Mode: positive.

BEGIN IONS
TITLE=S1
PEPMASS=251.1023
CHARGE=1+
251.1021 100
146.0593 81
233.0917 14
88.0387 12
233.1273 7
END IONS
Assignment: Losses from the precursor: H2O to 233.0917. C12H15N2O4+; most likely C12H14N2O4 as [M+H]+. No structure assigned. Confidence 0.78. RT 104 s.
Chance of each structure for C12H14N2O4 [M+H]+: 10% COC(=O)C(N)CC1(O)C(=O)Nc2ccccc21 (in silico) | 90% something else

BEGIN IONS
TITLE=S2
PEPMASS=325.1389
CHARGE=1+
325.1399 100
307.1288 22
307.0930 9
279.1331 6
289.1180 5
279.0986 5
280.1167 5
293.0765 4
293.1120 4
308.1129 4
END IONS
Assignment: Losses from the precursor: CH4O to 293.1120, CH3NO to 280.1167, CH2O2 to 279.1331. No formula scored well. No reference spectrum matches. RT 102 s.

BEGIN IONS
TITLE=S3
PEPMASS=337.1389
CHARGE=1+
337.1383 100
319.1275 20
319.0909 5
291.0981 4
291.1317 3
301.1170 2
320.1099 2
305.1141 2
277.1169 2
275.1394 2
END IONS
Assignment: Losses from the precursor: NH3 to 320.1099, H2O to 319.1275, 2 H2O to 301.1170, CH2O2 to 291.1317. Ion formula probably C16H21N2O6+. Confidence 0.85. RT 106 s.

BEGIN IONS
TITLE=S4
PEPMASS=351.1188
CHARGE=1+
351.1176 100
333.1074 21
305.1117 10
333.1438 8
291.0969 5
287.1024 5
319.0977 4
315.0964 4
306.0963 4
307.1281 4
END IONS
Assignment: Losses from the precursor: H2O to 333.1074, CH2O2 to 305.1117, C2H4O2 to 291.0969, CH2O2 + H2O to 287.1024. Ion formula probably C16H19N2O7+. Another ion of the same compound would help confirm this. Confidence 0.89. RT 95 s.

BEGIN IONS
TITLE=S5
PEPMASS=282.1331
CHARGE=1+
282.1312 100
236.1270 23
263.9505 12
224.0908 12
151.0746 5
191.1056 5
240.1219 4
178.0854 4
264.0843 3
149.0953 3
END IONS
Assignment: Losses from the precursor: C2H2O to 240.1219, CH2O2 to 236.1270. C14H20NO5+; most likely C14H19NO5 as [M+H]+. No structure assigned. Confidence 0.87. RT 104 s.

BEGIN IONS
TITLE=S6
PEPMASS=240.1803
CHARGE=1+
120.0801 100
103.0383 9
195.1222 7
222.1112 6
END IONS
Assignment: The ion is C10H26NO5+. Class: Organooxygen compounds. This scan alone may not settle the call. Confidence 0.97. RT 98 s.

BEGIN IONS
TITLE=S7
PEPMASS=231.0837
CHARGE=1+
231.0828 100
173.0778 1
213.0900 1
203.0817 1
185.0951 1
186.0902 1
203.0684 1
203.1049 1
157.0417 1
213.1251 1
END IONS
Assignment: Ion formula probably C8H16NaO6+. This scan alone may not settle the call. RT 91 s.

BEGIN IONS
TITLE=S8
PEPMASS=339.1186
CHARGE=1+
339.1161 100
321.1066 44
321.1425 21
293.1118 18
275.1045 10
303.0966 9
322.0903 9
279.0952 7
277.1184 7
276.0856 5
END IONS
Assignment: Losses from the precursor: NH3 to 322.0903, H2O to 321.1066, 2 H2O to 303.0966, CH2O2 to 293.1118. C15H19N2O7+; most likely C15H18N2O7 as [M+H]+. No structure assigned. Confidence 0.85. RT 96 s.

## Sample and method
Source given for the study: environmental samples
MS platform: LTQ Orbitrap Elite
Run details: extract: PPL solid-phase extraction; material: seawater or river water; setting: pier ocean water; latitude and longitude as deposited: 32.87 N, 117.26 W; method: LC-MS/MS positive mode, LTQ Orbitrap Elite
Data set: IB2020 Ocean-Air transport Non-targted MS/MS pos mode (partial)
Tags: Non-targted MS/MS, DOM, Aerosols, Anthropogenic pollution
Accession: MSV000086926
